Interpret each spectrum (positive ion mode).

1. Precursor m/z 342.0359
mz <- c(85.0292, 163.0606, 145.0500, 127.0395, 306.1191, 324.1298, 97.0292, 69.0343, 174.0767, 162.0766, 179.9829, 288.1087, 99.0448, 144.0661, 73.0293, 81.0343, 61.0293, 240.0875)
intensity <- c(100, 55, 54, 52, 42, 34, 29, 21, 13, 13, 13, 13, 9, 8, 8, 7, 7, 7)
Losses from the precursor: C6H10O5 to 179.9829. Fragments with one fitting formula: 127.0395 C6H7O3+, 99.0448 C5H7O2+, 97.0292 C5H5O2+, 85.0292 C4H5O2+, 81.0343 C5H5O+, 73.0293 C3H5O2+, 69.0343 C4H5O+. Candidate ion formulas, none certain: C6H18NO11P2+, score 0.39. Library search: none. Retention time: 0.7 min.

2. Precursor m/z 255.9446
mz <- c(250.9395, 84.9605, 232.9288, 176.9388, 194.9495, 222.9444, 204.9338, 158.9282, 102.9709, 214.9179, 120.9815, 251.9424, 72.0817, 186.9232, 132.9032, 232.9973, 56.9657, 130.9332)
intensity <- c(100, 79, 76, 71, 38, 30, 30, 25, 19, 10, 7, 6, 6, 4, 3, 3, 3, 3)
Reads as inorganic or metal-containing ion. Confidence 0.80. Retention time: 0.6 min.

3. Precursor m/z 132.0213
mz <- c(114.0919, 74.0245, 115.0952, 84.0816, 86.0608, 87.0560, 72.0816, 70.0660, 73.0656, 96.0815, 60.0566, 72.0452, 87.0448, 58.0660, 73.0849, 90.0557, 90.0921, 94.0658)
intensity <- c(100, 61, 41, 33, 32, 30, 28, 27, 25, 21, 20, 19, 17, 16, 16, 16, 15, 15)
Fragments with one fitting formula: 72.0452 C3H6NO+. No confident formula. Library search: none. Retention time: 0.7 min.

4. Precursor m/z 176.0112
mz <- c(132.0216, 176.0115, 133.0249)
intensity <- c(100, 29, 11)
Best ion formula, uncertain: C7H7KNO2+. Another ion of the same compound would help confirm this. Confidence 0.89. Retention time: 0.6 min.
Assigned peaks: 176.0115: precursor; 132.0216: C6H7KN+ loss of CO2

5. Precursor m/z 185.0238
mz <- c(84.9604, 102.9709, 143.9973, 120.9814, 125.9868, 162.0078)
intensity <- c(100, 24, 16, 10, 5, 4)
Reads as calcium adduct ion (CaC5H9N2O3+). Confidence 0.93. Retention time: 0.6 min.

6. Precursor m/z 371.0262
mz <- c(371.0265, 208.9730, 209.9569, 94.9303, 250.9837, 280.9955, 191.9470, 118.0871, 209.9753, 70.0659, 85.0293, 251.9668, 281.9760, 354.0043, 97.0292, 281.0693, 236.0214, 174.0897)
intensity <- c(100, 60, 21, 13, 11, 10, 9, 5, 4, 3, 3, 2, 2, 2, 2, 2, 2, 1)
Reads as inorganic or metal-containing ion. Confidence 0.80. Retention time: 0.7 min.

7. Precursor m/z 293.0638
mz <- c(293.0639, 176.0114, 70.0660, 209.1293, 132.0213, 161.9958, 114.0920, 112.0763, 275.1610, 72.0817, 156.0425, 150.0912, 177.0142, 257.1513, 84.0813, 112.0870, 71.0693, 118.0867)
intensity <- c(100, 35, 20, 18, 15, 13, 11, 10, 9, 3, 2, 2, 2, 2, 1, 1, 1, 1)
Fragments with one fitting formula: 114.0920 C6H12NO+, 112.0763 C6H10NO+, 70.0660 C4H8N+. Often a marker: 70.0660 (proline immonium); isomers are possible. No confident formula. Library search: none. Retention time: 0.6 min.

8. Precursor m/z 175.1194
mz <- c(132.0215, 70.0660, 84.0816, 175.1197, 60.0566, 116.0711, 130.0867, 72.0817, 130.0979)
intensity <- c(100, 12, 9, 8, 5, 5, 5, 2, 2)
Best ion formula, uncertain: C6H15N4O2+. The call may need more than this one scan. Some main peaks are unassigned, so the spectrum may be mixed. Retention time: 0.6 min.

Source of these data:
Organism or sample type: Cyrtopodium glutiniferum
Mass spectrometer: Q Exactive Plus
Preparation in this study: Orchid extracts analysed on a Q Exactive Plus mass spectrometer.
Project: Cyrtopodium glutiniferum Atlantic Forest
